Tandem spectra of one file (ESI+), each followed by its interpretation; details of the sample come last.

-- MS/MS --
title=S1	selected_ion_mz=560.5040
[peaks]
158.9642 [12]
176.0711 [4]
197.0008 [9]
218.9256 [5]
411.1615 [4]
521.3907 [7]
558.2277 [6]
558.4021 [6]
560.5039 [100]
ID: Ion formula probably C36H66NO3+. A better scan would help confirm this. tR 9.6 min.

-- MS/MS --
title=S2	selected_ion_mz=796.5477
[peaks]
120.9686 [4]
146.9819 [22] <C2H5NaO4P+>
164.0093 [4]
184.0729 [100]
185.0786 [8]
613.4794 [23]
614.4908 [8]
615.4991 [7]
737.4752 [13] <C39H71NaO9P+>
738.4637 [5] <C38H70NNaO9P+>
739.4760 [8]
739.5536 [4]
751.5250 [6] <C41H77NaO8P+>
796.5501 [9] <precursor>
ID: Ion formula probably C42H80NNaO9P+. Estimated probability 0.64. tR 8.5 min.

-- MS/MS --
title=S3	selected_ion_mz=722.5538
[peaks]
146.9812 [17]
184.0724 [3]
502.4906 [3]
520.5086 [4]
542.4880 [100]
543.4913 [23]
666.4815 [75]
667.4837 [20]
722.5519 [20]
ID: Likely formula C40H77NO8 ([M+Na]+, ion C40H77NNaO8+). tR 8.6 min.

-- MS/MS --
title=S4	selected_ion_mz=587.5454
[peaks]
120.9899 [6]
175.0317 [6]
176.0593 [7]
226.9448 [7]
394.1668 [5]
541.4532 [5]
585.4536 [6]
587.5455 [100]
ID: Likely inorganic or metal-containing ion. A better scan would help confirm this. Estimated probability 0.78. tR 10.6 min.

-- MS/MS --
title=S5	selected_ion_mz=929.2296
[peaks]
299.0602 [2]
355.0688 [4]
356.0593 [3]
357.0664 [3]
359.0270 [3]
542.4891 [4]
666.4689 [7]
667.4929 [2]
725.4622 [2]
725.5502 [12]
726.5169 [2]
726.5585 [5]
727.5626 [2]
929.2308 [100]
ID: Likely siloxane background ion. A better scan would help confirm this. Estimated probability 0.88. tR 9.7 min.

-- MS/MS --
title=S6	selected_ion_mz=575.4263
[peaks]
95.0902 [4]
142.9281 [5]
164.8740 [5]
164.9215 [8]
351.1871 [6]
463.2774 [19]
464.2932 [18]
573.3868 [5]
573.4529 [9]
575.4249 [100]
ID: Ion formula probably C33H60NaO6+. A better scan would help confirm this. tR 9.3 min.

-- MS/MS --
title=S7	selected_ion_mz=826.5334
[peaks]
146.9805 [87]
184.0735 [100]
305.9772 [98]
542.4877 [33]
641.5126 [18]
643.4679 [53]
644.4722 [17]
645.4740 [18]
666.4915 [35]
667.4810 [17] <C42H68O4P+>
725.5611 [43]
767.4668 [30] <C45H68O8P+>
768.4636 [24] <C44H67NO8P+>
826.5312 [20] <precursor>
ID: Tentatively the lipid PC 40:10 (C48H76NO8P, [M+H]+). A better scan would help confirm this. Estimated probability 0.70. tR 8.8 min.

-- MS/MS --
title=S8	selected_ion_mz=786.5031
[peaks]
120.9655 [14]
164.0092 [52]
167.9794 [13]
184.0734 [100]
463.2235 [12]
528.2474 [11] <C27H40NNaO6P+>
623.5016 [16]
645.4827 [45]
646.4945 [24]
647.4942 [10]
743.4650 [19] <C41H69NaO8P+>
744.4694 [9]
784.4908 [76]
786.5021 [27] <precursor>
ID: The ion is C43H74NNaO8P+. A better scan would help confirm this. Estimated probability 0.90. tR 9.6 min.

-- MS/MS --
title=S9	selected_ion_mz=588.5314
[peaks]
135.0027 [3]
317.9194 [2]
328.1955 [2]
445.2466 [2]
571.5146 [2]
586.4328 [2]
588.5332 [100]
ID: Ion formula probably C38H70NO3+. A better scan would help confirm this. tR 9.9 min.

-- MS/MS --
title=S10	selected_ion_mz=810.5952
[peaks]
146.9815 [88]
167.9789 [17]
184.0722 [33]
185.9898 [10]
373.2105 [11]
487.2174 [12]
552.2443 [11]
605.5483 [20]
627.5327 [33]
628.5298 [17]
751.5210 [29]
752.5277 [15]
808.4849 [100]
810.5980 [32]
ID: Ion formula probably C46H85NO8P+. A better scan would help confirm this. tR 9.0 min.

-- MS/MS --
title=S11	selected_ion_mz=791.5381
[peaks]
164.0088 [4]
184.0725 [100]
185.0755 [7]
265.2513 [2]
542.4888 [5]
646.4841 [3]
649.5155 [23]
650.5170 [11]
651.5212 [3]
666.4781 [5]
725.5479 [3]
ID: Ion formula probably C45H77NO8P+. The selected precursor is its M+1 isotope peak. Estimated probability 0.50. tR 9.2 min.

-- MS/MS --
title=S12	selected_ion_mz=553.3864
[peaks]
263.1947 [7]
312.1705 [2]
313.1013 [3]
313.1785 [100] <C15H30NaO3S+>
314.1806 [15]
315.1717 [4]
553.3846 [24] <precursor>
ID: Likely formula C30H58O5S ([M+Na]+, ion C30H58NaO5S+). Estimated probability 0.71. tR 8.9 min.
Chance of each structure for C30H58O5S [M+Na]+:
Didodecyl 3,3'-sulphinylbispropionate, CCCCCCCCCCCCOC(=O)CC[S+]([O-])CCC(=O)OCCCCCCCCCCCC, p=37%
other, p=63%

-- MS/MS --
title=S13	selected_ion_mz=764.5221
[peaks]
120.9662 [18]
158.9629 [19]
164.0093 [37] <C4H7NO4P+>
226.9538 [14]
239.2397 [13]
313.2691 [25]
354.2834 [14]
385.2696 [10]
599.5026 [11] <C39H67O4+>
621.4802 [31]
622.4841 [18]
623.5045 [100] <C41H67O4+>
624.5060 [58] <C37H71NO4P+>
625.5120 [15]
ID: Ion formula probably C43H75NO8P+. Estimated probability 0.84. tR 9.5 min.

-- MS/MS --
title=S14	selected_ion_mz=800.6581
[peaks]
184.0761 [12] <C12H10NO+>
226.9516 [9]
252.2701 [27] <C17H34N+>
264.2678 [100] <C18H34N+>
265.2685 [24]
282.2751 [14]
356.3441 [7]
590.5790 [9]
602.5693 [23] <C36H76NO5+>
603.5845 [5] <C44H75+>
614.5109 [5]
620.5731 [8] <C43H74NO+>
739.5358 [5]
798.5385 [8]
ID: Probably HexCer 40:1;O3, C46H89NO9, as [M+H]+. Estimated probability 0.76. tR 10.1 min.

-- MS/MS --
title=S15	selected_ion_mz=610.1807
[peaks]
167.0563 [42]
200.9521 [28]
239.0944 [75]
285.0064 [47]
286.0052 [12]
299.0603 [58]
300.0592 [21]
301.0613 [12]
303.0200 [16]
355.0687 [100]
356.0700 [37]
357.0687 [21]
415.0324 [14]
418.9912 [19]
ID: Likely siloxane background ion. A better scan would help confirm this. Estimated probability 0.93. tR 9.7 min.

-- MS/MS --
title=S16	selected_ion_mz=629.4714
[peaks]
123.1124 [5]
179.1383 [5] <C10H20NaO+>
317.2052 [23] <C18H30NaO3+>
349.2346 [6]
373.2365 [7] <C21H34NaO4+>
585.4755 [5]
627.4053 [4]
629.4769 [100] <precursor>
ID: Ion formula probably C37H66NaO6+. Estimated probability 0.59. tR 9.1 min.

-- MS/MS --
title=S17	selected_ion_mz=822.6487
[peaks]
95.0895 [1]
146.9813 [1]
184.0681 [2]
226.9441 [1]
252.2686 [2] <C17H34N+>
264.2690 [8] <C18H34N+>
628.6149 [2]
641.5374 [1]
646.5508 [1]
646.6345 [1]
685.4269 [1]
808.6662 [1]
820.5331 [1]
822.6442 [100] <precursor>
ID: Tentatively the lipid HexCer 40:1;O3 (C46H89NO9, [M+Na]+). A better scan would help confirm this. Estimated probability 0.65. tR 10.0 min.

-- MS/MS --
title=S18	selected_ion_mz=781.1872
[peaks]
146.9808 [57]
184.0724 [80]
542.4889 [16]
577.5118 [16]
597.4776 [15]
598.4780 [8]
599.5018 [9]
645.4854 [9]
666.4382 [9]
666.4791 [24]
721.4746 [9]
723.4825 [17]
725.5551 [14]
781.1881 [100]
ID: Likely siloxane background ion. A better scan would help confirm this. Estimated probability 0.93. tR 9.0 min.

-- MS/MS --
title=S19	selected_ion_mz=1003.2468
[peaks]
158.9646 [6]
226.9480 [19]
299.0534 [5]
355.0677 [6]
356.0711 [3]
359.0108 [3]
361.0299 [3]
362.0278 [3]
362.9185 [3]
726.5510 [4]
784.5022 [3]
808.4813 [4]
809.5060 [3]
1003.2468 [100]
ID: Likely siloxane background ion. A better scan would help confirm this. Estimated probability 0.93. tR 10.2 min.

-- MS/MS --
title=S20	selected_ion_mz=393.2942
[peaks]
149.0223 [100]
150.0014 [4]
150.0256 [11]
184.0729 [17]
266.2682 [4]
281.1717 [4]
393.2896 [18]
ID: Likely formula C22H42O4 ([M+Na]+, ion C22H42NaO4+). tR 8.2 min.

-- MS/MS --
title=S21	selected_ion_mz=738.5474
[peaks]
164.0056 [1]
184.0724 [5] <C5H15NO4P+>
361.2675 [2]
558.4888 [3] <C36H64NO3+>
559.4901 [1]
576.4896 [1]
595.4553 [3]
596.4877 [1]
597.4308 [1] <C34H62O6P+>
597.4924 [3] <C39H65O4+>
598.4832 [2]
599.4965 [1]
682.4746 [2] <C38H69NO7P+>
738.5455 [100] <precursor>
ID: Probably PC O-34:5, C42H76NO7P, as [M+H]+. A better scan would help confirm this. Estimated probability 0.78. tR 8.5 min.

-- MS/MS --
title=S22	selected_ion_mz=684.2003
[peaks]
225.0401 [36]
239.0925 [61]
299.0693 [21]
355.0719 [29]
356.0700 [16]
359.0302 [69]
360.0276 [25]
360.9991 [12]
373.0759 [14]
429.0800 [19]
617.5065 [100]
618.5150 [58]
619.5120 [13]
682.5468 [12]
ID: Likely siloxane background ion. A better scan would help confirm this. Estimated probability 0.93. tR 10.3 min.

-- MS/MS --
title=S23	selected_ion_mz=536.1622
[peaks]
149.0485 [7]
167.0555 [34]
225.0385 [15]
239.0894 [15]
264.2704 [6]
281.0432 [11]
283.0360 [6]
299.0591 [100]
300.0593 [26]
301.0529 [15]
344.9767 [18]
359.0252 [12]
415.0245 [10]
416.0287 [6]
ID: Likely siloxane background ion. Estimated probability 0.95. tR 9.3 min.

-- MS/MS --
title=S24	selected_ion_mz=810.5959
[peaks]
146.9833 [85] <C4H4O4P+>
167.9808 [33]
184.0753 [29] <C12H10NO+>
185.9918 [17]
264.2682 [13] <C18H34N+>
487.2203 [12]
552.2450 [16]
605.5452 [22]
625.5103 [13]
627.5304 [20]
671.5009 [14] <C38H72O7P+>
751.4977 [19]
808.4882 [100]
810.5925 [28] <precursor>
ID: Ion formula probably C46H85NO8P+. A better scan would help confirm this. Estimated probability 0.80. tR 9.7 min.

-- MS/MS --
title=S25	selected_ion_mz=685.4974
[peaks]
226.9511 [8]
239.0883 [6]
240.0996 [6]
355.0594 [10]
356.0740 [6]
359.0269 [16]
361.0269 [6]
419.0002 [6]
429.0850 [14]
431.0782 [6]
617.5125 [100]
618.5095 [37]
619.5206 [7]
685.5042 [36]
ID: Likely siloxane background ion. A better scan would help confirm this. Estimated probability 0.86. tR 10.4 min.

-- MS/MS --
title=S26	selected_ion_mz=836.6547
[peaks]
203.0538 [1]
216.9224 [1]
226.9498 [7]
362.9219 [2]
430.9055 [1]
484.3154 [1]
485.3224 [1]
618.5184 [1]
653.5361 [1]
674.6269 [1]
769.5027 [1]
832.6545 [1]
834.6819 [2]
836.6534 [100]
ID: Ion formula probably C49H91NO7P+. A better scan would help confirm this. tR 10.4 min.

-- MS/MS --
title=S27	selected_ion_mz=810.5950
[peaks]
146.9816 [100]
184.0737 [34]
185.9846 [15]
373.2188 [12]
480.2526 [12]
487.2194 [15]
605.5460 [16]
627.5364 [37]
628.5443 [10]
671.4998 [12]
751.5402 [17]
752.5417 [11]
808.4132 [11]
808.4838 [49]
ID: Ion formula probably C46H85NO8P+. tR 10.0 min.

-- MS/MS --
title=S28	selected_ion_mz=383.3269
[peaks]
107.0871 [10] <C8H11+>
109.0981 [10]
135.1170 [16] <C10H15+>
149.0940 [10] <C10H13O+>
149.1253 [10]
161.0939 [21]
163.1138 [14]
163.1485 [8] <C12H19+>
175.1124 [27] <C12H15O+>
191.1800 [9] <C14H23+>
215.1428 [8] <C15H19O+>
247.2071 [8] <C17H27O+>
247.2384 [34]
383.3296 [100] <precursor>
ID: Tentatively CC(C)CCCC(C)C1CCC2C3=CC=C4CC(=O)CCC4(C)C3CCC21C (C27H42O, [M+H]+). Likely class: Steroids and steroid derivatives. Estimated probability 0.63. tR 9.1 min.
Chance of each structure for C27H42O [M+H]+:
CC(C)CCCC(C)C1CCC2C3=CC=C4CC(=O)CCC4(C)C3CCC21C, p=63%
3,5-cholestadien-7-one, CC(C)CCCC(C)C1CCC2C3C(=O)C=C4C=CCCC4(C)C3CCC12C, p=10%
other, p=27%

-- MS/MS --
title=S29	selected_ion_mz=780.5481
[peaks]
146.9814 [24] <C2H5NaO4P+>
184.0730 [100]
185.0747 [9]
597.4773 [14]
599.4908 [14]
600.5080 [6]
666.4819 [15]
667.4841 [6]
721.4714 [16] <C39H71NaO8P+>
722.4817 [16]
723.4966 [17] <C39H73NaO8P+>
725.5501 [23]
726.5567 [7]
780.5523 [40] <precursor>
ID: Ion formula probably C42H80NNaO8P+. Estimated probability 0.62. tR 8.7 min.

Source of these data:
Source given for the study: animalia
Instrument: maXis
Preparation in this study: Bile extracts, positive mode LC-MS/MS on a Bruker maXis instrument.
Material: bile
Method: positive mode LC-MS/MS, maXis
Study: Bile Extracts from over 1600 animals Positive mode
